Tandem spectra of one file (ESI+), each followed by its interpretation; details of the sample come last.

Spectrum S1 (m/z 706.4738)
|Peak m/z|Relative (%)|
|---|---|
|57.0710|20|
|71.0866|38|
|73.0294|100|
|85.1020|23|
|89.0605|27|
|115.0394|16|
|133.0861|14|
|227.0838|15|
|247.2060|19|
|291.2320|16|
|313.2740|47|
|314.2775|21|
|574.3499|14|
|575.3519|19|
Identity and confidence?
Ion formula probably C36H68NO12+. (p = 0.70). Observed at 16.2 min.
Possible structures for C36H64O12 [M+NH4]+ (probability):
- CCCCCCCCCc1ccc(OCCOCCOCCOCCOCCOCCOCCOCCOCCOCCC(=O)O)cc1 0.18
- CCCCCCCCCc1ccc(OCCOCCOCCOCCOCCOCCOCCOCCOCCOCC(=O)OC)cc1 0.06
- something else 0.76
Peaks:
- 57.0710 C4H9+
- 71.0866 C5H11+
- 73.0294 C3H5O2+
- 85.1020 C6H13+
- 89.0605 C4H9O2+
- 115.0394 C5H7O3+
- 133.0861 C6H13O3+
- 247.2060 C17H27O+
- 291.2320 C19H31O2+
- 313.2740 C19H37O3+
- 574.3499 C33H50O8+•

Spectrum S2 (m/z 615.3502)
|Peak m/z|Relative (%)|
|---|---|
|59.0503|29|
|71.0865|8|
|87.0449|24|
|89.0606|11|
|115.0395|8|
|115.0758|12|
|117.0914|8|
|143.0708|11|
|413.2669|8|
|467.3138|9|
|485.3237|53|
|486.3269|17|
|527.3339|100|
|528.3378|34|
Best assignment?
Ion formula probably C33H52NaO9+. (p = 0.56). Observed at 16.0 min.
Peaks:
- 59.0503 C3H7O+
- 71.0865 C5H11+
- 87.0449 C4H7O2+
- 115.0395 C5H7O3+
- 115.0758 C6H11O2+
- 117.0914 C6H13O2+
- 413.2669 C24H38NaO4+
- 467.3138 C28H44NaO4+
- 485.3237 C28H46NaO5+
- 527.3339 C30H48NaO6+

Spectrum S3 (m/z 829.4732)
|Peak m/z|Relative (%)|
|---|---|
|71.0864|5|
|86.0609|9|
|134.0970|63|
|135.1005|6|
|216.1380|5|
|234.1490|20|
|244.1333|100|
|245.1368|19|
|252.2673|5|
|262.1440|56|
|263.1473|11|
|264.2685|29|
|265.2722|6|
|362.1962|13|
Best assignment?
Ion formula probably C41H74KO14+. Another ion of the same compound would help confirm this. Much of the strong signal is not assigned to this ion. Observed at 16.3 min.

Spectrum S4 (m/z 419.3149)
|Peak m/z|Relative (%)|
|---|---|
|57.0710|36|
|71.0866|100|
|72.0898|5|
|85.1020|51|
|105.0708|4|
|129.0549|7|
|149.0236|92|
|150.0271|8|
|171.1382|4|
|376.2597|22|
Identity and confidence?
Tentative formulas, best first: C26H43O4+, score 0.62. If C26H43O4+: assigned ions: 171.1382 C10H19O2+, 149.0236 C8H5O3+, 129.0549 C6H9O3+, 105.0708 C8H9+, 85.1020 C6H13+, 71.0866 C5H11+, 57.0710 C4H9+. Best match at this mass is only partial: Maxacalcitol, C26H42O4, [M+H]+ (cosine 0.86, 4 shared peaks). Observed at 16.2 min.

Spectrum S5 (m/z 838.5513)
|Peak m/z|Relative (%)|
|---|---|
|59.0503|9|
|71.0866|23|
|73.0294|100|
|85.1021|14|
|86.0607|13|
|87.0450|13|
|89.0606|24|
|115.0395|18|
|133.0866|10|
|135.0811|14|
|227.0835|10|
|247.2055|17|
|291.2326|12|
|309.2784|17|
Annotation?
Tentatively CCCCCCCCCc1ccc(OCCOCCOCCOCCOCCOCCOCCOCCOCCOCCOCCOCCOCCC(=O)O)cc1 or a related isomer (C42H76O15, [M+NH4]+). (p = 0.51). Observed at 16.1 min.
Possible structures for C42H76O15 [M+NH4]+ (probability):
- CCCCCCCCCc1ccc(OCCOCCOCCOCCOCCOCCOCCOCCOCCOCCOCCOCCOCCC(=O)O)cc1 0.35
- CCCCCCCCCc1ccc(OCCOCCOCCOCCOCCOCCOCCOCCOCCOCCOCCOCCOCC(=O)OC)cc1 0.05
- something else 0.60
Peaks:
- 59.0503 C3H7O+
- 71.0866 C5H11+
- 73.0294 C3H5O2+
- 85.1021 C6H13+
- 87.0450 C4H7O2+
- 89.0606 C4H9O2+
- 115.0395 C5H7O3+
- 133.0866 C6H13O3+
- 135.0811 C9H11O+
- 247.2055 C17H27O+
- 291.2326 C19H31O2+
- 309.2784 C20H37O2+

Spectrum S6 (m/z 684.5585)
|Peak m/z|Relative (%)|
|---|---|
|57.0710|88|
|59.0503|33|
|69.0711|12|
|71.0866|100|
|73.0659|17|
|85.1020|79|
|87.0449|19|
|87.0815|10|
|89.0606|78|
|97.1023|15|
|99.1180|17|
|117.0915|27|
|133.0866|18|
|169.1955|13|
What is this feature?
Ion C36H78NO10+, likely [M+NH4]+ of C36H74O10; structure open. (p = 0.99). Observed at 16.2 min.
Possible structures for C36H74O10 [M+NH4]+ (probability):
- CCCCCCCCCCCCOCC(C)OCC(C)OCC(C)OCC(C)OCC(C)OCC(C)OCCOCCOCCO 0.23
- CCCCCCCCCCCCCCCCCCOCCOCCOCCOCCOCCOCCOCCOCCOCCO 0.06
- CCCCCCCCCCCCCCOCC(C)OCC(C)OCC(C)OCC(C)OCCOCCOCCOCCOCCO 0.04
- something else 0.67
Peaks:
- 57.0710 C4H9+
- 59.0503 C3H7O+
- 69.0711 C5H9+
- 71.0866 C5H11+
- 73.0659 C4H9O+
- 85.1020 C6H13+
- 87.0449 C4H7O2+
- 87.0815 C5H11O+
- 97.1023 C7H13+
- 99.1180 C7H15+
- 117.0915 C6H13O2+
- 169.1955 C12H25+

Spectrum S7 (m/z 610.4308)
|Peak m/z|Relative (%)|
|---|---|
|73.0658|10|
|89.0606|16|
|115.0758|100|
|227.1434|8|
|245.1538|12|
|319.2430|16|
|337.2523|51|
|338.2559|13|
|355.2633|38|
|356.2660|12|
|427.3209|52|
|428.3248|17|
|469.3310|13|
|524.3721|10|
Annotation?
Small ions: 89.0606 C4H9O2+, 73.0658 C4H9O+. Observed at 16.1 min.

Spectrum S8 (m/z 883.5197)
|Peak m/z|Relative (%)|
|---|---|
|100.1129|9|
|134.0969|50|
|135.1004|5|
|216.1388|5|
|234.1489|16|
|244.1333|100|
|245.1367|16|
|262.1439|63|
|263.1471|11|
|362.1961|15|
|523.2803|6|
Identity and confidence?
Small ions: 134.0969 C9H12N+, 100.1129 C6H14N+. Observed at 16.1 min.

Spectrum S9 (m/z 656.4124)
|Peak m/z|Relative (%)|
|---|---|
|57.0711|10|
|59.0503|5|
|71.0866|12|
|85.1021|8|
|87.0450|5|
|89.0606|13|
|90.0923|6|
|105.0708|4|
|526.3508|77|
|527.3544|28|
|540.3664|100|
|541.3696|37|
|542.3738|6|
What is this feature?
Ion C36H59NNaO8+, likely [M+Na]+ of C36H59NO8; structure open. Another ion of the same compound would help confirm this. (p = 0.78). Observed at 16.1 min.
Peaks:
- 57.0711 C4H9+
- 59.0503 C3H7O+
- 71.0866 C5H11+
- 85.1021 C6H13+
- 87.0450 C4H7O2+
- 90.0923 C4H12NO+
- 105.0708 C8H9+
- 526.3508 C30H49NNaO5+
- 540.3664 C31H51NNaO5+

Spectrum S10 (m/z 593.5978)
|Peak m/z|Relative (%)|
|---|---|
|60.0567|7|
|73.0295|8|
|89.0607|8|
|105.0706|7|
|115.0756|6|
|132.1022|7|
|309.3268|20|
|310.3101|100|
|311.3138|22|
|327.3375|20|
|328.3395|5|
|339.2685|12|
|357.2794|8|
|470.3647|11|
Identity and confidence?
Tentatively CCCCCCCCCCCCCCCCCC(=O)NCCNC(=O)CCCCCCCCCCCCCCCCC or a related isomer (C38H76N2O2, [M+H]+). Likely class: Fatty Acyls. (p = 0.70). Observed at 16.4 min.
Possible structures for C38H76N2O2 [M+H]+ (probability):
- CCCCCCCCCCCCCCCCCC(=O)NCCNC(=O)CCCCCCCCCCCCCCCCC 0.70
- something else 0.30
Peaks:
- 73.0295 C3H5O2+
- 105.0706 C8H9+
- 115.0756 C6H11O2+
- 132.1022 C6H14NO2+
- 309.3268 C20H41N2+
- 310.3101 C20H40NO+
- 327.3375 C20H43N2O+

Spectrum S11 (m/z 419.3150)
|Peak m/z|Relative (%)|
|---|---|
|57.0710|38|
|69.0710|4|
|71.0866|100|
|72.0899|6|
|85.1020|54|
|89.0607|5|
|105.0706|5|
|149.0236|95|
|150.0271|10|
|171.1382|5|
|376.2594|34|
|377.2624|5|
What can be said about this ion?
Tentative formulas, best first: C26H43O4+, score 0.71. If C26H43O4+: fragments: 171.1382 C10H19O2+, 149.0236 C8H5O3+, 105.0706 C8H9+, 85.1020 C6H13+, 71.0866 C5H11+, 69.0710 C5H9+, 57.0710 C4H9+. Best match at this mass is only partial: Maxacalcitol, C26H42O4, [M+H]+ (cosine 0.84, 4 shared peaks). Observed at 16.1 min.

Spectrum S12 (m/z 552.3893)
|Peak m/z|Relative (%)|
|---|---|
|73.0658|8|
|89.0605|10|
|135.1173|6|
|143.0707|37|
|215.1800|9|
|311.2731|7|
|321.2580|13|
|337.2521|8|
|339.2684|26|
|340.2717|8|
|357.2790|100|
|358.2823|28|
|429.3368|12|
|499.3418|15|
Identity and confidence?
Ion C31H54NO7+, likely [M+NH4]+ of C31H50O7; structure open. (p = 0.72). Observed at 16.3 min.
Possible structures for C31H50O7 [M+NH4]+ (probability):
- CC(CCC(=O)O)C1CCC2C3C(O)CC4CC(OC(=O)CCCCCC(=O)O)CCC4(C)C3CCC12C (in silico) 0.09
- CC(=O)OCCCC(C=O)OC(=O)CCC(C)C1CCC2C3CCC4CC(O)CCC4(C)C3CC(O)C12C 0.04
- something else 0.87
Peaks:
- 73.0658 C4H9O+
- 135.1173 C10H15+
- 215.1800 C16H23+
- 311.2731 C23H35+
- 357.2790 C24H37O2+
- 429.3368 C28H45O3+
- 499.3418 C31H47O5+

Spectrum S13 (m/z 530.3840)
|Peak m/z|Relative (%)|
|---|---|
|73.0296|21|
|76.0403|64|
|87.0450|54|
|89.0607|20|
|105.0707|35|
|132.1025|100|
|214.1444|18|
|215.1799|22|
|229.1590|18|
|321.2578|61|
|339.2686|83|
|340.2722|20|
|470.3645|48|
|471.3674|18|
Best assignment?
Ion formula probably C32H52NO5+. Likely class: Steroids and steroid derivatives. (p = 0.86). Observed at 16.3 min.
Peaks:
- 73.0296 C3H5O2+
- 76.0403 C2H6NO2+
- 87.0450 C4H7O2+
- 105.0707 C8H9+
- 132.1025 C6H14NO2+
- 214.1444 C11H20NO3+
- 215.1799 C16H23+
- 229.1590 C16H21O+
- 321.2578 C24H33+
- 339.2686 C24H35O+
- 470.3645 C30H48NO3+

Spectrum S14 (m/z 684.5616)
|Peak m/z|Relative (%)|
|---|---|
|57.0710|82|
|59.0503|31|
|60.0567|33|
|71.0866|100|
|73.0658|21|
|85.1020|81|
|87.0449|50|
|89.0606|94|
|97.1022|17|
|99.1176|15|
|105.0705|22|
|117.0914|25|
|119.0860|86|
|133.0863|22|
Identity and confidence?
Ion C36H78NO10+, likely [M+NH4]+ of C36H74O10; structure open. (p = 0.98). Observed at 16.3 min.
Possible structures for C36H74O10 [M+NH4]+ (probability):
- CCCCCCCCCCCCOCC(C)OCC(C)OCC(C)OCC(C)OCC(C)OCC(C)OCCOCCOCCO 0.23
- CCCCCCCCCCCCCCCCCCOCCOCCOCCOCCOCCOCCOCCOCCOCCO 0.06
- CCCCCCCCCCCCCCOCC(C)OCC(C)OCC(C)OCC(C)OCCOCCOCCOCCOCCO 0.04
- something else 0.67
Peaks:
- 57.0710 C4H9+
- 59.0503 C3H7O+
- 71.0866 C5H11+
- 73.0658 C4H9O+
- 85.1020 C6H13+
- 87.0449 C4H7O2+
- 97.1022 C7H13+
- 99.1176 C7H15+
- 105.0705 C8H9+
- 117.0914 C6H13O2+
- 119.0860 C9H11+

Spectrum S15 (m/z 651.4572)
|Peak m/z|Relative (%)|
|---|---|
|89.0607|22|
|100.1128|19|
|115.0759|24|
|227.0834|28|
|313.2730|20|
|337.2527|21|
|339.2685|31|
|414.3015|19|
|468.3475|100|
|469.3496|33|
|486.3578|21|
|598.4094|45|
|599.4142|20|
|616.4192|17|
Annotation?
Ion formula probably C36H63N2O8+. (p = 0.54). Observed at 16.3 min.
Peaks:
- 100.1128 C6H14N+
- 115.0759 C6H11O2+
- 227.0834 C13H11N2O2+
- 337.2527 C24H33O+
- 339.2685 C24H35O+
- 414.3015 C26H40NO3+
- 468.3475 C27H48O6+•
- 486.3578 C30H48NO4+
- 598.4094 C36H56NO6+

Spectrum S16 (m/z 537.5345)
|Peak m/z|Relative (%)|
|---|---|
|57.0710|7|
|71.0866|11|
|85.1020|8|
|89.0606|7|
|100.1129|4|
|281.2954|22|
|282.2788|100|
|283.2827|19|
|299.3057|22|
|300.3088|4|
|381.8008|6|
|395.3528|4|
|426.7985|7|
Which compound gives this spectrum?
Tentatively N-[2-(hexadecanoylamino)ethyl]hexadecanamide, CCCCCCCCCCCCCCCC(=O)NCCNC(=O)CCCCCCCCCCCCCCC or a related isomer (C34H68N2O2, [M+H]+). Likely class: Fatty Acyls. (p = 0.62). Observed at 16.0 min.
Possible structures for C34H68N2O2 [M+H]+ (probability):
- N-[2-(hexadecanoylamino)ethyl]hexadecanamide, CCCCCCCCCCCCCCCC(=O)NCCNC(=O)CCCCCCCCCCCCCCC 0.62
- something else 0.38
Peaks:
- 57.0710 C4H9+
- 71.0866 C5H11+
- 85.1020 C6H13+
- 100.1129 C6H14N+
- 281.2954 C18H37N2+
- 282.2788 C18H36NO+
- 299.3057 C18H39N2O+

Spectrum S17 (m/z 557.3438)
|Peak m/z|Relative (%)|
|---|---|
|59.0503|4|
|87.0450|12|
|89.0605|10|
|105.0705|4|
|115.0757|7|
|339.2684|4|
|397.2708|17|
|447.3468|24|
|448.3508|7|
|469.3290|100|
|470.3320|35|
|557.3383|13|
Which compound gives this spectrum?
Ion C31H50NaO7+, likely [M+Na]+ of C31H50O7; structure open. Likely class: Steroids and steroid derivatives. Another ion of the same compound would help confirm this. (p = 0.88). Observed at 16.1 min.
Peaks:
- 59.0503 C3H7O+
- 87.0450 C4H7O2+
- 105.0705 C8H9+
- 115.0757 C6H11O2+
- 397.2708 C24H38NaO3+
- 469.3290 C28H46NaO4+

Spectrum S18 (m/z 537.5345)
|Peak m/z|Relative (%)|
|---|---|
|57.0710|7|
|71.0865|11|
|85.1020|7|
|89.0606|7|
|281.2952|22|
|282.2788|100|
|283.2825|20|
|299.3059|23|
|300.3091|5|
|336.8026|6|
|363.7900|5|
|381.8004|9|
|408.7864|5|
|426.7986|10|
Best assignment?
Tentatively N-[2-(hexadecanoylamino)ethyl]hexadecanamide, CCCCCCCCCCCCCCCC(=O)NCCNC(=O)CCCCCCCCCCCCCCC or a related isomer (C34H68N2O2, [M+H]+). Likely class: Fatty Acyls. (p = 0.63). Observed at 16.2 min.
Possible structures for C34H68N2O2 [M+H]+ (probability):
- N-[2-(hexadecanoylamino)ethyl]hexadecanamide, CCCCCCCCCCCCCCCC(=O)NCCNC(=O)CCCCCCCCCCCCCCC 0.63
- something else 0.37
Peaks:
- 57.0710 C4H9+
- 71.0865 C5H11+
- 85.1020 C6H13+
- 281.2952 C18H37N2+
- 282.2788 C18H36NO+
- 299.3059 C18H39N2O+

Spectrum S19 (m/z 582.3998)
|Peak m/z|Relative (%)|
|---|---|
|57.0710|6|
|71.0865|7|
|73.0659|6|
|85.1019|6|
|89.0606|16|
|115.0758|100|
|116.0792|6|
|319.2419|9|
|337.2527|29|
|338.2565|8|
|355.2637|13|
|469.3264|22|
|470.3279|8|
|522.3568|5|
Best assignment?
Small ions: 89.0606 C4H9O2+, 85.1019 C6H13+, 73.0659 C4H9O+, 71.0865 C5H11+. Observed at 16.0 min.

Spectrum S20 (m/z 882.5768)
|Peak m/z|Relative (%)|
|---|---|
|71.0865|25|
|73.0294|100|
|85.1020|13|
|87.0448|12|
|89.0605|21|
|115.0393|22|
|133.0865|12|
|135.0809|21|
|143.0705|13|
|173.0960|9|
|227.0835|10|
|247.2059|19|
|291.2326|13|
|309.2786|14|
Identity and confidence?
Small ions: 115.0393 C5H7O3+, 89.0605 C4H9O2+, 87.0448 C4H7O2+, 85.1020 C6H13+, 73.0294 C3H5O2+, 71.0865 C5H11+. Observed at 16.0 min.

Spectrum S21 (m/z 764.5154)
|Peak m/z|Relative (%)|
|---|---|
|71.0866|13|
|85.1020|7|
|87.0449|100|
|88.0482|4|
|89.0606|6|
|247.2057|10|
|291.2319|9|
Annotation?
Tentatively CCCCCCCCCc1ccc(OCCOCCOCCOCCOCCOCCOCCOCCOCCOCCOCCOC(C)=O)cc1 (C39H70O13, [M+NH4]+). Likely class: Phenol ethers. (p = 0.66). Observed at 16.4 min.
Possible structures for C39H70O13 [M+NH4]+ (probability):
- CCCCCCCCCc1ccc(OCCOCCOCCOCCOCCOCCOCCOCCOCCOCCOCCOC(C)=O)cc1 0.66
- something else 0.34
Peaks:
- 71.0866 C5H11+
- 85.1020 C6H13+
- 87.0449 C4H7O2+
- 89.0606 C4H9O2+
- 247.2057 C17H27O+
- 291.2319 C19H31O2+

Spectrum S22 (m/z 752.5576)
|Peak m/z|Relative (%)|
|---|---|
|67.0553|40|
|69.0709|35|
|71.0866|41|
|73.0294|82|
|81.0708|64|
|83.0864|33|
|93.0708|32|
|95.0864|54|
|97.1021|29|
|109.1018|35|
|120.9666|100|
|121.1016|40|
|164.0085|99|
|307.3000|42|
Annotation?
Ion formula probably C41H80NNaO7P+. Likely class: Glycerophospholipids. This scan alone may not settle the call. (p = 0.90). Observed at 16.4 min.
Peaks:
- 67.0553 C5H7+
- 69.0709 C5H9+
- 71.0866 C5H11+
- 73.0294 C3H5O2+
- 81.0708 C6H9+
- 83.0864 C6H11+
- 93.0708 C7H9+
- 95.0864 C7H11+
- 97.1021 C7H13+
- 109.1018 C8H13+
- 121.1016 C9H13+
- 164.0085 C2H8NNaO4P+

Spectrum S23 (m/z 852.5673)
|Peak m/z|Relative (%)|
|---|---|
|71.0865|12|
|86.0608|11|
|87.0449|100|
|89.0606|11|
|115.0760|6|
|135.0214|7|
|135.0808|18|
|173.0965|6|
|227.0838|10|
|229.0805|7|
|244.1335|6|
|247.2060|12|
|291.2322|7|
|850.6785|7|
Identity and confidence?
Ion formula probably C43H82NO15+. (p = 0.53). Observed at 16.3 min.
Peaks:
- 71.0865 C5H11+
- 87.0449 C4H7O2+
- 89.0606 C4H9O2+
- 115.0760 C6H11O2+
- 135.0808 C9H11O+
- 173.0965 C12H13O+
- 244.1335 C15H18NO2+
- 247.2060 C17H27O+
- 291.2322 C19H31O2+

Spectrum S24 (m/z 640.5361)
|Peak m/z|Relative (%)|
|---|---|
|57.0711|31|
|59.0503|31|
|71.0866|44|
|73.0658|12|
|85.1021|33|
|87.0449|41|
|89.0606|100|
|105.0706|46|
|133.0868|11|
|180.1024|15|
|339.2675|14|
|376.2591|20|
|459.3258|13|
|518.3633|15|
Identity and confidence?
Ion C34H74NO9+, likely [M+NH4]+ of C34H70O9; structure open. (p = 0.93). Observed at 16.4 min.
Possible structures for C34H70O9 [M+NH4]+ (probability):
- CCCCCCCCCCCCCCCCCCOCCOCCOCCOCCOCCOCCOCCOCCO 0.07
- CCCCCCCCCCCCCOCC(C)OCC(C)OCC(C)OCC(C)OCC(C)OCCOCCOCCO 0.05
- CCCCCCCCCCCCCCOCC(C)OCC(C)OCC(C)OCC(C)OCCOCCOCCOCCO 0.04
- CCCCCCCCCCCCOCC(C)OCC(C)OCC(C)OCC(C)OCC(C)OCC(C)OCCOCCO 0.04
- something else 0.80
Peaks:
- 57.0711 C4H9+
- 59.0503 C3H7O+
- 71.0866 C5H11+
- 73.0658 C4H9O+
- 85.1021 C6H13+
- 87.0449 C4H7O2+
- 105.0706 C8H9+
- 180.1024 C10H14NO2+

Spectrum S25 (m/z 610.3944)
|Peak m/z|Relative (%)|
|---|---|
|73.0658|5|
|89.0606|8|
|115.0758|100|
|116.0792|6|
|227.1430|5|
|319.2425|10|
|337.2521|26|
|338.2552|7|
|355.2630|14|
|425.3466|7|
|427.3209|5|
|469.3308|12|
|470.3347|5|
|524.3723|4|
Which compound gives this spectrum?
Small ions: 89.0606 C4H9O2+, 73.0658 C4H9O+. Observed at 16.0 min.

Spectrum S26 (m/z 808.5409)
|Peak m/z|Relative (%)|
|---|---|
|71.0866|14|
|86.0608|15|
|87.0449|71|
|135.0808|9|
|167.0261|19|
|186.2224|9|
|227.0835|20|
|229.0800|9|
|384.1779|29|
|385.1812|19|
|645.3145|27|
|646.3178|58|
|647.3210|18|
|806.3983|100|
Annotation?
Ion formula probably C41H78NO14+. This scan alone may not settle the call. Observed at 16.1 min.

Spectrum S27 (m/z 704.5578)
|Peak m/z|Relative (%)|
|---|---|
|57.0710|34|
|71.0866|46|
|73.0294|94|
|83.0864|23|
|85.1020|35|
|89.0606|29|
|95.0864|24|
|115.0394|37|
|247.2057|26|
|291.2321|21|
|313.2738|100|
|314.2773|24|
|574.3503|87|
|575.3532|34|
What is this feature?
Likely the lipid PE O-34:1 (C39H78NO7P, [M+H]+). (p = 0.87). Observed at 16.2 min.
Peaks:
- 57.0710 C4H9+
- 71.0866 C5H11+
- 73.0294 C3H5O2+
- 83.0864 C6H11+
- 85.1020 C6H13+
- 95.0864 C7H11+
- 115.0394 C5H7O3+
- 247.2057 C17H27O+
- 291.2321 C19H31O2+
- 313.2738 C19H37O3+

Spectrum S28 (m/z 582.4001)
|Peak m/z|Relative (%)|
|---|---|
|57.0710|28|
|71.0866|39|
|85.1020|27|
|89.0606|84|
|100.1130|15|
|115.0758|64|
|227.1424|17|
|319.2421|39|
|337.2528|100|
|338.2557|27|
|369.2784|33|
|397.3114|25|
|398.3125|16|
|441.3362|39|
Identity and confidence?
Small ions: 100.1130 C6H14N+, 89.0606 C4H9O2+, 85.1020 C6H13+, 71.0866 C5H11+, 57.0710 C4H9+. Observed at 16.4 min.

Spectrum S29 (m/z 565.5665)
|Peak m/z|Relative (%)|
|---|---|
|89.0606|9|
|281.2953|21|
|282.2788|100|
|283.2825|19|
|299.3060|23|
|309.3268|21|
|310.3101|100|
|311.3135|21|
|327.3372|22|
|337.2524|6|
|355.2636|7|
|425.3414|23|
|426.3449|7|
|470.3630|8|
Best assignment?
[M+H]+ of C36H72N2O2; probably N-[2-(hexadecanoylamino)ethyl]octadecanamide, CCCCCCCCCCCCCCCCCC(=O)NCCNC(=O)CCCCCCCCCCCCCCC or a near isomer. (p = 0.71). Observed at 16.4 min.
Possible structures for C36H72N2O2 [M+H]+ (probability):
- N-[2-(hexadecanoylamino)ethyl]octadecanamide, CCCCCCCCCCCCCCCCCC(=O)NCCNC(=O)CCCCCCCCCCCCCCC 0.71
- something else 0.29
Peaks:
- 281.2953 C18H37N2+
- 282.2788 C18H36NO+
- 299.3060 C18H39N2O+
- 309.3268 C20H41N2+
- 310.3101 C20H40NO+
- 327.3372 C20H43N2O+

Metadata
Species: Fusarium fujikuroi
MS platform: Q Exactive
Treatment: unconditioned medium control
Material: culture extract
Medium: high-nitrogen ICI medium (60 mM NH4NO3)
Study: Fusarium
